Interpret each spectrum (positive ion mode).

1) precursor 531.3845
531.384=100 [C27H56NaO8+ precursor] 451.297=1 412.310=1 411.307=3 [C22H44NaO5+] 118.057=1
117.054=2 [C5H9O3+]
Annotation?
Tentative composition C27H56NaO8+. This ion alone may not settle the call. Estimated probability 0.69. RT 618 s.

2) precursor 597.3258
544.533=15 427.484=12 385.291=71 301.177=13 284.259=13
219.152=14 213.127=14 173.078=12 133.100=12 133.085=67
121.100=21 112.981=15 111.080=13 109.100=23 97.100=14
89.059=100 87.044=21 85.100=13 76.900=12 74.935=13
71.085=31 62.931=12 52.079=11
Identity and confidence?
Low-mass fragments fit 133.085 C6H13O3+, 111.080 C7H11O+, 89.059 C4H9O2+, 87.044 C4H7O2+, 85.100 C6H13+, 71.085 C5H11+. Formula: undetermined. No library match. RT 642 s.

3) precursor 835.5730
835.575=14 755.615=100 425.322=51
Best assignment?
Tentative composition C42H84NaO14+. This ion alone may not settle the call. Some main peaks are unassigned, so the spectrum may be mixed. RT 668 s.

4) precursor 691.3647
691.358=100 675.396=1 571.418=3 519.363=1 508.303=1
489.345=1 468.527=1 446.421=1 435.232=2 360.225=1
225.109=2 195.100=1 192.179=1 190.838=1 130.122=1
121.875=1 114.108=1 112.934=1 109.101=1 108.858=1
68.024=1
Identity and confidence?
Low-mass fragments fit 130.122 C7H16NO+, 109.101 C8H13+, 68.024 C2H2N3+. Formula: undetermined. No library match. RT 713 s.

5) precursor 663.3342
663.333=100 [C31H47N6O10+ precursor] 551.321=10 547.369=3 537.479=4 506.813=3
495.264=28 [C20H39N4O10+] 439.200=5 [C28H27N2O3+] 371.248=3 [C14H35N4O7+] 326.761=3 291.031=3 [C6H7N6O8+]
263.966=3 122.100=4 104.039=3 86.096=3 [C5H12N+]
What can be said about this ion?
Tentative composition C31H47N6O10+. The call may need more than this one scan. Estimated probability 0.55. RT 749 s.
Structure candidates for C31H46N6O10 [M+H]+, most likely first: CC(NC(=O)C1CCCN1C(=O)C(NC(=O)C(Cc1ccccc1)NC(=O)C(N)CCC(=O)O)C(C)O)C(=O)NC(C(=O)O)C(C)C (in silico): 10%; not listed: 90%

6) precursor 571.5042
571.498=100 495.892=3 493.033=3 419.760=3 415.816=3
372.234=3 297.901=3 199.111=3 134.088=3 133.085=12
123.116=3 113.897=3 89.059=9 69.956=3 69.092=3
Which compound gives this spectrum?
Low-mass fragments fit 133.085 C6H13O3+, 89.059 C4H9O2+. Formula: undetermined. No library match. RT 770 s.

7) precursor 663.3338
663.336=100 [C31H47N6O10+ precursor] 593.710=4 551.328=19 498.127=4 495.263=41 [C20H39N4O10+]
448.696=4 439.200=7 436.069=4 401.223=4 [C14H33N4O9+] 310.878=6
296.058=3 197.957=4 197.780=4 178.208=4 133.907=3
127.893=6 120.066=3 [C4H10NO3+] 113.997=4 99.868=3 57.976=4
Annotation?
Tentative composition C31H47N6O10+. The call may need more than this one scan. Estimated probability 0.60. RT 774 s.
Structure candidates for C31H46N6O10 [M+H]+, most likely first: CC(NC(=O)C1CCCN1C(=O)C(NC(=O)C(Cc1ccccc1)NC(=O)C(N)CCC(=O)O)C(C)O)C(=O)NC(C(=O)O)C(C)C (in silico): 10%; not listed: 90%

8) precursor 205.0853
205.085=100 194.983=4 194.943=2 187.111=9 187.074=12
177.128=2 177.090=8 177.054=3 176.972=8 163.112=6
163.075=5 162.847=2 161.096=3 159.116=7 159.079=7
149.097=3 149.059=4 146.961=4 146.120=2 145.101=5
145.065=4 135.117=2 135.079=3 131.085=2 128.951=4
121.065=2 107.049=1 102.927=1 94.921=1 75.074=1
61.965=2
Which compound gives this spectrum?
Ion formula C12H13O3+; adduct and structure open. RT 884 s.

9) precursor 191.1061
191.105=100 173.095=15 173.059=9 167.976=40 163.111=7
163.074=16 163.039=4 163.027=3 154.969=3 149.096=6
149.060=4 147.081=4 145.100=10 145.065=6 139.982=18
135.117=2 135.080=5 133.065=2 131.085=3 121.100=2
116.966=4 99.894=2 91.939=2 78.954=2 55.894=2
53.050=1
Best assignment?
Ion formula C12H15O2+; adduct and structure open. RT 897 s.

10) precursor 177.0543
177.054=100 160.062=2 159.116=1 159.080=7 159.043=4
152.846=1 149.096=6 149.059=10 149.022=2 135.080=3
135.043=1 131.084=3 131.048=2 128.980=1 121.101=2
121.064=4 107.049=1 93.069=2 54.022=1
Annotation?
Precursor loses H2O to 159.043, CO to 149.059, C2H4 to 149.022, CH2O2 to 131.048. Low-mass fragments fit 121.064 C8H9O+, 107.049 C7H7O+. Formula: undetermined. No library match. RT 950 s.

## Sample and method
Source given for the study: environmental samples
Instrument: LTQ Orbitrap Elite
Study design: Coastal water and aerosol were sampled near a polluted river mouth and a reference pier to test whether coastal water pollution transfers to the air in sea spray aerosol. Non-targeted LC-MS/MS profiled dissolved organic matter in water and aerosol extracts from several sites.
Site: Border Field
Setting: coastal air
Method: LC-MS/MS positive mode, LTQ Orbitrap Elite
Material: aerosol
Latitude and longitude as deposited: 32.54 N, 117.12 W
Study: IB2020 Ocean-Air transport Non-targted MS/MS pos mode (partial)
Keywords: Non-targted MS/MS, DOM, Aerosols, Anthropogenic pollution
